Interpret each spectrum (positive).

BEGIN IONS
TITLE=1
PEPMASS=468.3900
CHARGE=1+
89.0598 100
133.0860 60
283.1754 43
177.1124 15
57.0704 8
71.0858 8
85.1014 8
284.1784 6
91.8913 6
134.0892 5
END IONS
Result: Likely formula C24H50O7 ([M+NH4]+, ion C24H54NO7+). Elutes at 353 s.
Assigned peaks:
- 57.0704 C4H9+
- 71.0858 C5H11+
- 85.1014 C6H13+
- 283.1754 C12H27O7+
Possible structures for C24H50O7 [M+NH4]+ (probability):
- Hexaethylene glycol monododecyl ether, CCCCCCCCCCCCOCCOCCOCCOCCOCCOCCO 38%
- CCCCCCCCCCC(C)OCCOCCOCCOCCOCCOCCO (in silico) 5%
- none of these 57%

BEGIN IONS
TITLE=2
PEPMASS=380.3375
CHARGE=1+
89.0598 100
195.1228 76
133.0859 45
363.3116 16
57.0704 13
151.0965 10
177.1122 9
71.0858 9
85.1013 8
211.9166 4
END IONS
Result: [M+NH4]+ of C20H42O5; a weak lead is 3,6,9,12-Tetraoxatetracosan-1-ol, CCCCCCCCCCCCOCCOCCOCCOCCO or something close to it. Elutes at 356 s.
Assigned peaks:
- 57.0704 C4H9+
- 71.0858 C5H11+
- 85.1013 C6H13+
- 151.0965 C6H15O4+
- 195.1228 C8H19O5+
- 363.3116 C20H43O5+
Possible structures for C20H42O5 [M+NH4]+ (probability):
- 3,6,9,12-Tetraoxatetracosan-1-ol, CCCCCCCCCCCCOCCOCCOCCOCCO 68%
- 2-[2-[2-(2-dodecan-2-yloxyethoxy)ethoxy]ethoxy]ethanol, CCCCCCCCCCC(C)OCCOCCOCCOCCO 9%
- 2-[2-[2-(2-dodecan-3-yloxyethoxy)ethoxy]ethoxy]ethanol, CCCCCCCCCC(CC)OCCOCCOCCOCCO 6%
- none of these 17%

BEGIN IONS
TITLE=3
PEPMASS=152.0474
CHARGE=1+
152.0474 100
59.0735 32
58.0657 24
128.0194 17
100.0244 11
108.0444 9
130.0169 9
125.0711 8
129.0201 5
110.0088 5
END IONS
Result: Composition C6H11KNO+; not identified further. This ion alone may not settle the call. Elutes at 356 s.

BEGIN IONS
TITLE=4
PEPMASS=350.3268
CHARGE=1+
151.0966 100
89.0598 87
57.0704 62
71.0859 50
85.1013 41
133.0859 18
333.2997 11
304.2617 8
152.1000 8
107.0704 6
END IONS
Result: [M+NH4]+ of C19H40O4; a weak lead is 2-[2-(2-tridecoxyethoxy)ethoxy]ethanol, CCCCCCCCCCCCCOCCOCCOCCO or something close to it. Elutes at 356 s.
Assigned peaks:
- 57.0704 C4H9+
- 71.0859 C5H11+
- 85.1013 C6H13+
- 107.0704 C4H11O3+
- 151.0966 C6H15O4+
- 333.2997 C19H41O4+
Possible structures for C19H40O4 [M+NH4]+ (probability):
- 2-[2-(2-tridecoxyethoxy)ethoxy]ethanol, CCCCCCCCCCCCCOCCOCCOCCO 58%
- 2-[2-[2-(11-methyldodecoxy)ethoxy]ethoxy]ethanol, CC(C)CCCCCCCCCCOCCOCCOCCO 7%
- none of these 35%

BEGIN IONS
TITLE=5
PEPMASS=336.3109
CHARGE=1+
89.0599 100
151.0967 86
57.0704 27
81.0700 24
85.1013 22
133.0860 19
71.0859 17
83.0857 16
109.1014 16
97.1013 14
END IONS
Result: [M+NH4]+ of C18H38O4; probably Triethylene Glycol Monododecyl Ether, CCCCCCCCCCCCOCCOCCOCCO or a near isomer. Elutes at 357 s.
Assigned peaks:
- 57.0704 C4H9+
- 71.0859 C5H11+
- 81.0700 C6H9+
- 83.0857 C6H11+
- 85.1013 C6H13+
- 97.1013 C7H13+
- 109.1014 C8H13+
- 151.0967 C6H15O4+
Possible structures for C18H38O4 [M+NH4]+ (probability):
- Triethylene Glycol Monododecyl Ether, CCCCCCCCCCCCOCCOCCOCCO 75%
- 2-[2-[2-(10-methylundecoxy)ethoxy]ethoxy]ethanol, CC(C)CCCCCCCCCOCCOCCOCCO 3%
- none of these 22%

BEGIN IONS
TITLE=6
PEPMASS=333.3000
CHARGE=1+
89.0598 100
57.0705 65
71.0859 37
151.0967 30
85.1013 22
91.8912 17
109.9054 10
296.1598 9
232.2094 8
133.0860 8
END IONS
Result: [M+H]+ of C19H40O4; a weak lead is 2-[2-(2-tridecoxyethoxy)ethoxy]ethanol, CCCCCCCCCCCCCOCCOCCOCCO or something close to it. Elutes at 359 s.
Assigned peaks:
- 57.0705 C4H9+
- 71.0859 C5H11+
- 85.1013 C6H13+
- 151.0967 C6H15O4+
Possible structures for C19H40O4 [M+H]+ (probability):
- 2-[2-(2-tridecoxyethoxy)ethoxy]ethanol, CCCCCCCCCCCCCOCCOCCOCCO 61%
- 2-[2-[2-(11-methyldodecoxy)ethoxy]ethoxy]ethanol, CC(C)CCCCCCCCCCOCCOCCOCCO 4%
- none of these 35%

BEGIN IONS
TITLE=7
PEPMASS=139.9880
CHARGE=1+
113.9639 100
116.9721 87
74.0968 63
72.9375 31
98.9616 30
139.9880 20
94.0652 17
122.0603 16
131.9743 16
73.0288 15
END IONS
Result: Likely inorganic or metal-containing ion. This scan alone may not settle the call. Elutes at 362 s.

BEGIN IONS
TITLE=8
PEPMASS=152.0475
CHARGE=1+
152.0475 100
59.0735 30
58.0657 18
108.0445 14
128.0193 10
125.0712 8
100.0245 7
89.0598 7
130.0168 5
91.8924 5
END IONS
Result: Best ion formula, uncertain: C6H11KNO+. This ion alone may not settle the call. Elutes at 369 s.

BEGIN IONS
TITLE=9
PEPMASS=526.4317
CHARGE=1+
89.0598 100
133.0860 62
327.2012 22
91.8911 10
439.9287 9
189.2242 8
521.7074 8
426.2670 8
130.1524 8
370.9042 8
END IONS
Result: [M+NH4]+ of C27H56O8; a weak lead is CCCCCCCCCCCCCOCCOCCOCCOCCOCCOCCOCCO or something close to it. This scan alone may not settle the call. Elutes at 372 s.
Assigned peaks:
- 327.2012 C14H31O8+
Possible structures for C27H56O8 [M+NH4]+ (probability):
- CCCCCCCCCCCCCOCCOCCOCCOCCOCCOCCOCCO 65%
- CC(C)CCCCCCCCCCOCCOCCOCCOCCOCCOCCOCCO 3%
- none of these 32%

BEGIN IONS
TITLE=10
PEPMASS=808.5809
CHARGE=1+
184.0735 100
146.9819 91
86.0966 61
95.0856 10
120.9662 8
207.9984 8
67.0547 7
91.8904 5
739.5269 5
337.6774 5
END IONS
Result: Best ion formula, uncertain: C44H84NNaO8P+. This scan alone may not settle the call. Elutes at 372 s.
Assigned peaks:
- 67.0547 C5H7+
- 86.0966 C5H12N+
- 95.0856 C7H11+
- 146.9819 C2H5NaO4P+
- 207.9984 C3H8NNaO6P+

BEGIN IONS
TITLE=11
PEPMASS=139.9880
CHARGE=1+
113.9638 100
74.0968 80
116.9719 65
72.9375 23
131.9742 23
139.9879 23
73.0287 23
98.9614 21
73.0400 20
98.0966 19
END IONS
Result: Likely inorganic or metal-containing ion. This scan alone may not settle the call. Elutes at 377 s.

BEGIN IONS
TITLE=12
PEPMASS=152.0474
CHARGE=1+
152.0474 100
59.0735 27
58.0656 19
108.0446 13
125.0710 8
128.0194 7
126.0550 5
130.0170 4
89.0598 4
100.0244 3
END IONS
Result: Composition C6H11KNO+; not identified further. This ion alone may not settle the call. Elutes at 380 s.

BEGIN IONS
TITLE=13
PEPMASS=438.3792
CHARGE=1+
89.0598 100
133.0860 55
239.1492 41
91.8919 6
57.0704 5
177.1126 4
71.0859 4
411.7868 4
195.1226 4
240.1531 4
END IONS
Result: Likely formula C23H48O6 ([M+NH4]+, ion C23H52NO6+). Elutes at 382 s.
Assigned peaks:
- 57.0704 C4H9+
- 71.0859 C5H11+
- 239.1492 C10H23O6+
Possible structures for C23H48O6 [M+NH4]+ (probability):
- 2-[2-[2-[2-(2-tridecoxyethoxy)ethoxy]ethoxy]ethoxy]ethanol, CCCCCCCCCCCCCOCCOCCOCCOCCOCCO 13%
- CCCCCCCCCCCC(C)OCCOCCOCCOCCOCCO (in silico) 8%
- CCCCCCCC(CCCCC)OCCOCCOCCOCCOCCO 3%
- none of these 76%

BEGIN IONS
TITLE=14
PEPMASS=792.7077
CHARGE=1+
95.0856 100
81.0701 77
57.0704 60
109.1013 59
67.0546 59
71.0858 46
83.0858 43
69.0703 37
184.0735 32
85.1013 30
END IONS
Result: Low-mass fragments fit 109.1013 C8H13+, 95.0856 C7H11+, 85.1013 C6H13+, 83.0858 C6H11+, 81.0701 C6H9+, 71.0858 C5H11+, 69.0703 C5H9+, 67.0546 C5H7+, 57.0704 C4H9+. Formula: undetermined. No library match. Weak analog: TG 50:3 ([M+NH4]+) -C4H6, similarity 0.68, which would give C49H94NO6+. Elutes at 387 s.

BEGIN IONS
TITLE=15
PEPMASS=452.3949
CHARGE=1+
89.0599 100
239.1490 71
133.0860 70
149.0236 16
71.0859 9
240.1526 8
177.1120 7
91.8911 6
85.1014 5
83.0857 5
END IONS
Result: [M+NH4]+ of C24H50O6; probably CCCCCCCCCCCCCCOCCOCCOCCOCCOCCO or a near isomer. Elutes at 394 s.
Assigned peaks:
- 71.0859 C5H11+
- 83.0857 C6H11+
- 85.1014 C6H13+
- 239.1490 C10H23O6+
Possible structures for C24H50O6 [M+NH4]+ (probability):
- CCCCCCCCCCCCCCOCCOCCOCCOCCOCCO 73%
- none of these 27%

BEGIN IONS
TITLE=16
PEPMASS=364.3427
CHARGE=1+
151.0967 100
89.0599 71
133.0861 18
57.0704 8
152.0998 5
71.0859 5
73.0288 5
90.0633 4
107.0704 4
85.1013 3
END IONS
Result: [M+NH4]+ of C20H42O4; a weak lead is 2-[2-(2-tetradecoxyethoxy)ethoxy]ethanol, CCCCCCCCCCCCCCOCCOCCOCCO or something close to it. Elutes at 397 s.
Assigned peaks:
- 57.0704 C4H9+
- 71.0859 C5H11+
- 73.0288 C3H5O2+
- 151.0967 C6H15O4+
Possible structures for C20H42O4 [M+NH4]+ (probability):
- 2-[2-(2-tetradecoxyethoxy)ethoxy]ethanol, CCCCCCCCCCCCCCOCCOCCOCCO 58%
- none of these 42%

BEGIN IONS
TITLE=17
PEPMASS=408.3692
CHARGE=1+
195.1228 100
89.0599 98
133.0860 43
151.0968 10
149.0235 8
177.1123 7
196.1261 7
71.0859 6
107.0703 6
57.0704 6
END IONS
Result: [M+NH4]+ of C22H46O5; a weak lead is 2-[2-[2-(2-tetradecoxyethoxy)ethoxy]ethoxy]ethanol, CCCCCCCCCCCCCCOCCOCCOCCOCCO or something close to it. Class: Organooxygen compounds. Elutes at 397 s.
Assigned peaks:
- 57.0704 C4H9+
- 71.0859 C5H11+
- 107.0703 C4H11O3+
- 151.0968 C6H15O4+
- 195.1228 C8H19O5+
Possible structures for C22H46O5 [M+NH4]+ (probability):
- 2-[2-[2-(2-tetradecoxyethoxy)ethoxy]ethoxy]ethanol, CCCCCCCCCCCCCCOCCOCCOCCOCCO 63%
- none of these 37%

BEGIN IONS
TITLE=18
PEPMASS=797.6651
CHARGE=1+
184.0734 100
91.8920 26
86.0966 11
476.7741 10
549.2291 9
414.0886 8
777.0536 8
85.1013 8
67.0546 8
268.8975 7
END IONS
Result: Low-mass fragments fit 86.0966 C5H12N+, 85.1013 C6H13+, 67.0546 C5H7+. Formula: undetermined. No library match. Elutes at 400 s.

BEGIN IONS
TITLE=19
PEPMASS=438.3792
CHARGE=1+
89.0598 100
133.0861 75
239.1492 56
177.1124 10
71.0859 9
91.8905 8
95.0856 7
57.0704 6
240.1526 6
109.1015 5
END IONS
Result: Likely formula C23H48O6 ([M+NH4]+, ion C23H52NO6+). Class: Organooxygen compounds. Elutes at 406 s.
Assigned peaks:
- 57.0704 C4H9+
- 71.0859 C5H11+
- 95.0856 C7H11+
- 109.1015 C8H13+
- 239.1492 C10H23O6+
Possible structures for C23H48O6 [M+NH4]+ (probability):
- 2-[2-[2-[2-(2-tridecoxyethoxy)ethoxy]ethoxy]ethoxy]ethanol, CCCCCCCCCCCCCOCCOCCOCCOCCOCCO 13%
- CCCCCCCCCCCC(C)OCCOCCOCCOCCOCCO (in silico) 8%
- CCCCCCCC(CCCCC)OCCOCCOCCOCCOCCO 3%
- none of these 76%

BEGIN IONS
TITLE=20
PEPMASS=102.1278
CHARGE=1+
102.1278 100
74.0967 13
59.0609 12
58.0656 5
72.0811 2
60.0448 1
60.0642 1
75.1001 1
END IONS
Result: [M+H]+ of C6H15N, probably Triethylamine, CCN(CC)CC. Elutes at 410 s.
Assigned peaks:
- 58.0656 C3H8N+
- 72.0811 C4H10N+
- 74.0967 C4H12N+
- 102.1278 C6H16N+ (precursor)
Possible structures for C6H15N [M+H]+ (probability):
- Triethylamine, CCN(CC)CC 79%
- none of these 21%

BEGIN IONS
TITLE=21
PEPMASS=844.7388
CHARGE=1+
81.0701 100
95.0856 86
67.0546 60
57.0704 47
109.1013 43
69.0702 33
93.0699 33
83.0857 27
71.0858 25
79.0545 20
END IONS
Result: Likely formula C53H94O6 ([M+NH4]+, ion C53H98NO6+). Elutes at 415 s.
Assigned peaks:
- 57.0704 C4H9+
- 67.0546 C5H7+
- 69.0702 C5H9+
- 71.0858 C5H11+
- 79.0545 C6H7+
- 81.0701 C6H9+
- 83.0857 C6H11+
- 93.0699 C7H9+
- 95.0856 C7H11+
- 109.1013 C8H13+

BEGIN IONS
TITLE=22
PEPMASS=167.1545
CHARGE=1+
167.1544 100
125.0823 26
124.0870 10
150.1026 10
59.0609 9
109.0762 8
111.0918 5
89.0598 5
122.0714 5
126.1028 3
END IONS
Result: Best ion formula, uncertain: C10H19N2+. This ion alone may not settle the call. Elutes at 420 s.

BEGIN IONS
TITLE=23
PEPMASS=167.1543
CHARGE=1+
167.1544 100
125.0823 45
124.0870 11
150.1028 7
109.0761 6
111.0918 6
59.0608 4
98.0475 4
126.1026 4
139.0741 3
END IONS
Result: Best ion formula, uncertain: C10H19N2+. This scan alone may not settle the call. Elutes at 433 s.

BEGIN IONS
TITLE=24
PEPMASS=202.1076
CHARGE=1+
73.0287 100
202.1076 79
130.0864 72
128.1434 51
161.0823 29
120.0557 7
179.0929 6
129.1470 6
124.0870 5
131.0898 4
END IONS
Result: Composition C9H16NO4+; not identified further. This scan alone may not settle the call. Elutes at 436 s.
Assigned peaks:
- 73.0287 C3H5O2+
- 130.0864 C6H12NO2+
- 202.1076 C9H16NO4+ (precursor)

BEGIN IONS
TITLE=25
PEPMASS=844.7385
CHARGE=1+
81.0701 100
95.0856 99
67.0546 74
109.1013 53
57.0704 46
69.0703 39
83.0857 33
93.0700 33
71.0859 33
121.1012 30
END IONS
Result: Likely formula C53H94O6 ([M+NH4]+, ion C53H98NO6+). Elutes at 437 s.
Assigned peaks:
- 57.0704 C4H9+
- 67.0546 C5H7+
- 69.0703 C5H9+
- 71.0859 C5H11+
- 81.0701 C6H9+
- 83.0857 C6H11+
- 93.0700 C7H9+
- 95.0856 C7H11+
- 109.1013 C8H13+
- 121.1012 C9H13+

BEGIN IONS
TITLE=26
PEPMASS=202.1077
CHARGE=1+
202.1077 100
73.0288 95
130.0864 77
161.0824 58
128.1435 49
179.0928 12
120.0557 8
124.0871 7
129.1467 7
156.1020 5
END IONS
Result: Composition C9H16NO4+; not identified further. This scan alone may not settle the call. Elutes at 446 s.
Assigned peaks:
- 73.0288 C3H5O2+
- 130.0864 C6H12NO2+
- 156.1020 C8H14NO2+
- 202.1077 C9H16NO4+ (precursor)

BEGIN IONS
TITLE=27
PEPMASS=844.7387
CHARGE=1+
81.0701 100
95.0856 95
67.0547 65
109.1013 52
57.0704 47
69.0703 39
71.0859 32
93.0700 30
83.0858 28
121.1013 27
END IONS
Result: Likely formula C53H94O6 ([M+NH4]+, ion C53H98NO6+). Elutes at 448 s.
Assigned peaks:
- 57.0704 C4H9+
- 67.0547 C5H7+
- 69.0703 C5H9+
- 71.0859 C5H11+
- 81.0701 C6H9+
- 83.0858 C6H11+
- 93.0700 C7H9+
- 95.0856 C7H11+
- 109.1013 C8H13+
- 121.1013 C9H13+

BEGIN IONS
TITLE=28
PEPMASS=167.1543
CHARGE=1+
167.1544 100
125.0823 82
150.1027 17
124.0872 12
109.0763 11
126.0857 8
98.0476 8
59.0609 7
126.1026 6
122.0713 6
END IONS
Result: Best ion formula, uncertain: C10H19N2+. This ion alone may not settle the call. Elutes at 455 s.

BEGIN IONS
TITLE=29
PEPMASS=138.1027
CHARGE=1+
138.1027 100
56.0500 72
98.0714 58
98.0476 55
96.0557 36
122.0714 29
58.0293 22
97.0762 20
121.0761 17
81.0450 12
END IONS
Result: Likely formula C7H11N3 ([M+H]+, ion C7H12N3+). Elutes at 457 s.
Assigned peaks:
- 56.0500 C3H6N+
- 81.0450 C4H5N2+
- 96.0557 C4H6N3+
- 97.0762 C5H9N2+
- 98.0714 C4H8N3+
- 121.0761 C7H9N2+
- 122.0714 C6H8N3+
- 138.1027 C7H12N3+ (precursor)

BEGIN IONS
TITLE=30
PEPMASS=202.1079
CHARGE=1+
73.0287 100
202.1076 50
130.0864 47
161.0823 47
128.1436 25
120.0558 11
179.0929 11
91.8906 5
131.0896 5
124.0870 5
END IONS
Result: Best ion formula, uncertain: C9H16NO4+. This scan alone may not settle the call. Elutes at 457 s.
Assigned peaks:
- 73.0287 C3H5O2+
- 130.0864 C6H12NO2+
- 202.1076 C9H16NO4+ (precursor)

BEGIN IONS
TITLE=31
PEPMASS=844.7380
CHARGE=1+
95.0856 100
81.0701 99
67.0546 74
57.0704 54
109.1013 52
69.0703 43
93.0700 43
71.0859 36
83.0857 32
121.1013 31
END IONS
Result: Likely formula C53H94O6 ([M+NH4]+, ion C53H98NO6+). Elutes at 468 s.
Assigned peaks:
- 57.0704 C4H9+
- 67.0546 C5H7+
- 69.0703 C5H9+
- 71.0859 C5H11+
- 81.0701 C6H9+
- 83.0857 C6H11+
- 93.0700 C7H9+
- 95.0856 C7H11+
- 109.1013 C8H13+
- 121.1013 C9H13+

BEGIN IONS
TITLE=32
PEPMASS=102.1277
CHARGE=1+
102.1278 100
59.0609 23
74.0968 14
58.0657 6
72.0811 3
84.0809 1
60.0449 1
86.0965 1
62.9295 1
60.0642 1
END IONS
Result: Composition C6H16N+; not identified further. Elutes at 477 s.

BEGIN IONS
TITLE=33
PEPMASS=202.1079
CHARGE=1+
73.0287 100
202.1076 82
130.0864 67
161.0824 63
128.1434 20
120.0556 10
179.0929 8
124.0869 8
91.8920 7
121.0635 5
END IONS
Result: Composition C9H16NO4+; not identified further. This scan alone may not settle the call. Elutes at 479 s.
Assigned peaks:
- 73.0287 C3H5O2+
- 130.0864 C6H12NO2+
- 202.1076 C9H16NO4+ (precursor)

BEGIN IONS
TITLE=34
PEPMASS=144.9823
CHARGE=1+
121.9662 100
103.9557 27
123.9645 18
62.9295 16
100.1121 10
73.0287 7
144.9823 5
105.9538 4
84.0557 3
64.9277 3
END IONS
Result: Likely inorganic or metal-containing ion. Elutes at 480 s.

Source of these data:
Organism or sample type: Homo sapiens
MS platform: Q Exactive
Study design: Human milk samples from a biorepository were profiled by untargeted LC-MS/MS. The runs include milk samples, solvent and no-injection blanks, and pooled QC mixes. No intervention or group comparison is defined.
Sample: material: human milk
Tags: Human milk, Breastmilk
Accession: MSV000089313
